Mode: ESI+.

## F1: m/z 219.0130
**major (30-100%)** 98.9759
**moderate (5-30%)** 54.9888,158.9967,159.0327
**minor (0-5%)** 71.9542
Reads as calcium adduct ion (CaC4H9N3O5+). Confidence 0.62. RT = 15.2 min

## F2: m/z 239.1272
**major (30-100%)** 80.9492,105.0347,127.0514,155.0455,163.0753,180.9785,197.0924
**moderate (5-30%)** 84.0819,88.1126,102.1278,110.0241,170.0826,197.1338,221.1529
By mass alone: 102.1278 C6H16N+, 88.1126 C5H14N+. RT = 15.7 min

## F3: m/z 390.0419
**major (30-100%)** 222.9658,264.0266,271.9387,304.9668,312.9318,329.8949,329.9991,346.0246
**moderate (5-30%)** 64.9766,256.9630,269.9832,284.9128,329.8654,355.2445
Reads as inorganic or metal-containing ion. Confidence 0.65. RT = 16.1 min

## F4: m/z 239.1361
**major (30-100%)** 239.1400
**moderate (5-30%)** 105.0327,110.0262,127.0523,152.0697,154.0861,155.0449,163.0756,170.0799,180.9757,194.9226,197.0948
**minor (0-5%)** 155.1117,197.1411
Unknown. RT = 18.8 min

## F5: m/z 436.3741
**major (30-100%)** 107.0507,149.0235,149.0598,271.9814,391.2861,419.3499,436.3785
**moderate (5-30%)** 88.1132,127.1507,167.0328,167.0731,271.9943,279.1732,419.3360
Mass differences fit NH3 to 419.3499. RT = 8.3 min

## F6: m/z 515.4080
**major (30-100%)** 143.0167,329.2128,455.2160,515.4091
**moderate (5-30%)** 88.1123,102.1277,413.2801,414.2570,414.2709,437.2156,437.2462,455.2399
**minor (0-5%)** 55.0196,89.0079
By mass alone: 102.1277 C6H16N+, 88.1123 C5H14N+. RT = 11.1 min

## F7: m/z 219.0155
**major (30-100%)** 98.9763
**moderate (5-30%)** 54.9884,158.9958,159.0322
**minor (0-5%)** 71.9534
Reads as calcium adduct ion (CaC4H9N3O5+). Confidence 0.62. RT = 17.8 min

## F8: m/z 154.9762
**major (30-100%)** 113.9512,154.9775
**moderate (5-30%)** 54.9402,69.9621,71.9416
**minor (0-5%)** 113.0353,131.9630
Reads as inorganic or metal-containing ion. Confidence 0.80. RT = 9.4 min

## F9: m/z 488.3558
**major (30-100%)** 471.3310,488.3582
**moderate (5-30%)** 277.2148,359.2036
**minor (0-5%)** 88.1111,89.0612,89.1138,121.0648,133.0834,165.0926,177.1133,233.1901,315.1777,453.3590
Ion formula probably C26H50NO7+. The call may need more than this one scan. Confidence 0.53. RT = 16.0 min.
Fragment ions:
  121.0648 = C8H9O+
  233.1901 = C16H25O+
  471.3310 = C26H47O7+
  488.3582 = C26H50NO7+ (precursor)
Possible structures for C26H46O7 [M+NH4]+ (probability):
  CC(C)(C)CC(C)(C)c1ccc(OCCOCCOCCOCCOCCOCCO)cc1: 0.32
  something else: 0.68

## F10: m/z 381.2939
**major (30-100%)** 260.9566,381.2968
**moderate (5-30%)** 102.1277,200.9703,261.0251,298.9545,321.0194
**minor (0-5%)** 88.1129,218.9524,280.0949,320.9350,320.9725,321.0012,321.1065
By mass alone: 102.1277 C6H16N+, 88.1129 C5H14N+. RT = 16.9 min

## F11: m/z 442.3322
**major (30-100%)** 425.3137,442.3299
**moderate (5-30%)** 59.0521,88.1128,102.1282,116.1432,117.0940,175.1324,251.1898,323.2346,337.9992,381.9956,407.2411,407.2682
By mass alone: 116.1432 C7H18N+, 102.1282 C6H16N+, 88.1128 C5H14N+. RT = 14.4 min

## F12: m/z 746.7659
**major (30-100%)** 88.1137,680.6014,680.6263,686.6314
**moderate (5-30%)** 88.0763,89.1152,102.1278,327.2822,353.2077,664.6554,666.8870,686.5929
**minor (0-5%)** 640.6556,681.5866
By mass alone: 102.1278 C6H16N+, 88.0763 C4H10NO+. RT = 9.3 min

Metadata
Species named by the depositors: Homo sapiens
Dataset: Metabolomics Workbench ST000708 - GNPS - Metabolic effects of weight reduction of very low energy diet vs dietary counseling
Tags: Metabolomics Workbench, ST000708, MS analysis
